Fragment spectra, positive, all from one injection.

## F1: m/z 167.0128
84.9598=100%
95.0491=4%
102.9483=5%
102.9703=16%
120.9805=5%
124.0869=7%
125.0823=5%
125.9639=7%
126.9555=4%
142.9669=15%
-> Reads as inorganic or metal-containing ion. Confidence 0.80. RT 408 s.

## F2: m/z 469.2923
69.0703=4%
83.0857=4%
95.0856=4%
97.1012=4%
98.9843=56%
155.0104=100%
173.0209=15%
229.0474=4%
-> A weak lead: LPG O-16:1, C22H45O8P, [M+H]+. Confidence 0.69. RT 409 s.
Fragment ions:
229.0474: C6H14O7P+
173.0209: C3H10O6P+
155.0104: C3H8O5P+
98.9843: H4O4P+

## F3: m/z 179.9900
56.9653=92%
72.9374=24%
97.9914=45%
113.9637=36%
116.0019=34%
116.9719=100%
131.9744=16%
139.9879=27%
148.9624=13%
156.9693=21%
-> Reads as inorganic or metal-containing ion. Confidence 0.80. RT 412 s.

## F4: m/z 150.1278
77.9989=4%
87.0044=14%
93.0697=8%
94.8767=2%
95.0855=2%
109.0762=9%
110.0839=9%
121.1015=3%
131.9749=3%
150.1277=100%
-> The ion is C10H16N+. RT 413 s.

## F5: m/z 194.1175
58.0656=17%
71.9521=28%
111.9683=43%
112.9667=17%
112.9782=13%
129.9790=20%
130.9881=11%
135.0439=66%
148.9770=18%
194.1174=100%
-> Likely formula C11H16NO2 ([M]+, ion C11H16NO2+). RT 415 s.

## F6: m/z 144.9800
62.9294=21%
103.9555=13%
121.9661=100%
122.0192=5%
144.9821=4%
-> Reads as inorganic or metal-containing ion. This scan alone may not settle the call. Confidence 0.78. RT 417 s.

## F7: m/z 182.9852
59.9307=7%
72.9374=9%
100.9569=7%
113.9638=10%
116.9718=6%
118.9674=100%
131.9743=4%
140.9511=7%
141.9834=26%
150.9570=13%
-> Reads as inorganic or metal-containing ion. Confidence 0.80. RT 417 s.

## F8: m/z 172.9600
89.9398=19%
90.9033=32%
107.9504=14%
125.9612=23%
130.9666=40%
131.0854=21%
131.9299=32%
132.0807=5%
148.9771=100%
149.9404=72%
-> Reads as inorganic or metal-containing ion. Confidence 0.80. RT 417 s.

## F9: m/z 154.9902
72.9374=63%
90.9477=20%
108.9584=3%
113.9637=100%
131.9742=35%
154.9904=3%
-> Reads as inorganic or metal-containing ion. Confidence 0.80. RT 422 s.

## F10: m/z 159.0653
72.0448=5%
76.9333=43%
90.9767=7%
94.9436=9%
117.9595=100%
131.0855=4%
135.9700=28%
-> Reads as inorganic or metal-containing ion. Confidence 0.80. RT 422 s.

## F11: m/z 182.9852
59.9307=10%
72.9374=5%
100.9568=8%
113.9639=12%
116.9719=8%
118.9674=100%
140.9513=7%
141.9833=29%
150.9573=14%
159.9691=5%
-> Reads as inorganic or metal-containing ion. Confidence 0.80. RT 428 s.

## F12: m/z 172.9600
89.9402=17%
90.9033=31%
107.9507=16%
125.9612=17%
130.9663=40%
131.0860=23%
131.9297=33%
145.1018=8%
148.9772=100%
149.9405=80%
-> Reads as inorganic or metal-containing ion. Confidence 0.80. RT 428 s.

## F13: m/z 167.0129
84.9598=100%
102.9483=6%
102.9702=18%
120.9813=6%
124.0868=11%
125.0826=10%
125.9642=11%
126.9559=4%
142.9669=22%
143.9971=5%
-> Reads as inorganic or metal-containing ion. Confidence 0.80. RT 430 s.

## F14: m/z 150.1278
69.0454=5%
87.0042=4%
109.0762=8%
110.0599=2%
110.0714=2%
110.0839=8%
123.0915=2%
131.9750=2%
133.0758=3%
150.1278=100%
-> The ion is C10H16N+. This scan alone may not settle the call. RT 435 s.

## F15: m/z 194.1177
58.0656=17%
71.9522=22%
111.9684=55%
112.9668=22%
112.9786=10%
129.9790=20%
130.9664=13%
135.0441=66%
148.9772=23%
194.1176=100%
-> Likely formula C11H16NO2 ([M]+, ion C11H16NO2+). RT 435 s.

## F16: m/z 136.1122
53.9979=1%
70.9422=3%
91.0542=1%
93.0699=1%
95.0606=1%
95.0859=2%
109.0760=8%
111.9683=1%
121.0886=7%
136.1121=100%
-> The ion is C9H14N+. RT 435 s.

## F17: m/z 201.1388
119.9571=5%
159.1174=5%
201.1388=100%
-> Likely formula C13H16N2 ([M+H]+, ion C13H17N2+). This scan alone may not settle the call. Confidence 0.82. RT 437 s.
Fragment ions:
201.1388: C13H17N2+ (precursor)
159.1174: C12H15+ (loss of CH2N2)

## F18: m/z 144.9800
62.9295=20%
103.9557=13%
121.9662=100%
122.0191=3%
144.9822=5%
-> Reads as inorganic or metal-containing ion. This scan alone may not settle the call. Confidence 0.78. RT 438 s.

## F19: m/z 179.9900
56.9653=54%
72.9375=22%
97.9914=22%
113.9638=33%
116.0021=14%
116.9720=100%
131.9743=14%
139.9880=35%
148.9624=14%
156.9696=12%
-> Reads as inorganic or metal-containing ion. Confidence 0.80. RT 440 s.

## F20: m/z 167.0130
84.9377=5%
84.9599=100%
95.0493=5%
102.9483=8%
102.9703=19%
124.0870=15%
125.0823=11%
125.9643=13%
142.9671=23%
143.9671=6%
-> Reads as inorganic or metal-containing ion. Confidence 0.80. RT 440 s.

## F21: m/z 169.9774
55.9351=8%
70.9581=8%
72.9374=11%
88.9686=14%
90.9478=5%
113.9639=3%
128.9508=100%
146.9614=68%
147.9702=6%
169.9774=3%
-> Reads as inorganic or metal-containing ion. Confidence 0.80. RT 442 s.

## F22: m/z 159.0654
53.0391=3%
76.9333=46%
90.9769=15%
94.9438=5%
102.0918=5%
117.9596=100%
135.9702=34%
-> Reads as inorganic or metal-containing ion. Confidence 0.80. RT 443 s.

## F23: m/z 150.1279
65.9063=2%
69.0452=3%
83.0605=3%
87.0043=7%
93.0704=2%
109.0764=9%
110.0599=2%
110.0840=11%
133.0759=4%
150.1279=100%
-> The ion is C10H16N+. This scan alone may not settle the call. RT 445 s.

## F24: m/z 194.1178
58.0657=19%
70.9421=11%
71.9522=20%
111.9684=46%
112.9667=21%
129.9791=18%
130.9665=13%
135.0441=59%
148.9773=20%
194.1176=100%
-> Likely formula C11H16NO2 ([M]+, ion C11H16NO2+). RT 446 s.

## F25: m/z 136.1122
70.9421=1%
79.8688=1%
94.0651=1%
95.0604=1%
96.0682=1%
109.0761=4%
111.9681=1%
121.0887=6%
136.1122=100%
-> The ion is C9H14N+. RT 446 s.

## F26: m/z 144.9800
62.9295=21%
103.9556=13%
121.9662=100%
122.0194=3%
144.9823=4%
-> Reads as inorganic or metal-containing ion. This scan alone may not settle the call. Confidence 0.78. RT 449 s.

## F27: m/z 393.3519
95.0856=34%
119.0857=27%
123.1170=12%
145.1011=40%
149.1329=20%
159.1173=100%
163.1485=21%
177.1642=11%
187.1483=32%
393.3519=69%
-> Ion formula probably C29H45+. Confidence 0.81. RT 449 s.
Candidates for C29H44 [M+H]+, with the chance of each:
Cc1ccc2c(c1C)CCC1C2(C)CCC2C3(C)CCCC(C)(C)C3CCC12C, p=12%
not listed, p=88%
Fragment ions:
393.3519: C29H45+ (precursor)
187.1483: C14H19+
177.1642: C13H21+
163.1485: C12H19+
159.1173: C12H15+
149.1329: C11H17+
145.1011: C11H13+
123.1170: C9H15+
119.0857: C9H11+
95.0856: C7H11+

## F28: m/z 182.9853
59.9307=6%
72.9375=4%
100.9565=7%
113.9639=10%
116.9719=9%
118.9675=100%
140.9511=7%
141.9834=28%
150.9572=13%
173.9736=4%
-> Reads as inorganic or metal-containing ion. Confidence 0.80. RT 449 s.

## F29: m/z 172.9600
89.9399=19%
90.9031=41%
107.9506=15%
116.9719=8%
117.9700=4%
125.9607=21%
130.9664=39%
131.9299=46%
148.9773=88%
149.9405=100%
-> Reads as inorganic or metal-containing ion. Confidence 0.80. RT 451 s.

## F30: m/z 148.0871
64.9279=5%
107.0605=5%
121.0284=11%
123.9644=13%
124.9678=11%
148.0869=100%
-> Ion formula probably C8H10N3+. RT 453 s.

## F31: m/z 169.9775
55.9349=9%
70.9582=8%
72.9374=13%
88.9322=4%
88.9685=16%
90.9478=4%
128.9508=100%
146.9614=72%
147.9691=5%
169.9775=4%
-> Reads as inorganic or metal-containing ion. Confidence 0.80. RT 454 s.

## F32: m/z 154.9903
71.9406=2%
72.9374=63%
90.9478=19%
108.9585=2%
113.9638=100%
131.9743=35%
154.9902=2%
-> Reads as inorganic or metal-containing ion. Confidence 0.80. RT 455 s.

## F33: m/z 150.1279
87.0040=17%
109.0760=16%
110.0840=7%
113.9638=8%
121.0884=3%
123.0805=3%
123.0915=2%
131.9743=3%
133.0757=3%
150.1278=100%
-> The ion is C10H16N+. RT 456 s.

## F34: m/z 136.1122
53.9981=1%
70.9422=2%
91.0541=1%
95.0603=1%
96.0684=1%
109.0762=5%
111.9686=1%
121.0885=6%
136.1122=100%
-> The ion is C9H14N+. RT 457 s.

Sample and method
Species: Rattus
MS platform: Q Exactive
Preparation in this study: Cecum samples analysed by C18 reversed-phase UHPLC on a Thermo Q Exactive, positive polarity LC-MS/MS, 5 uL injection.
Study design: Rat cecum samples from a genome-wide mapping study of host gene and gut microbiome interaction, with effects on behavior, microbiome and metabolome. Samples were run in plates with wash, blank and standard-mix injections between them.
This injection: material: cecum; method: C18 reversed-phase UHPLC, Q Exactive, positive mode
Dataset: SEED - Rat Cecum
Repository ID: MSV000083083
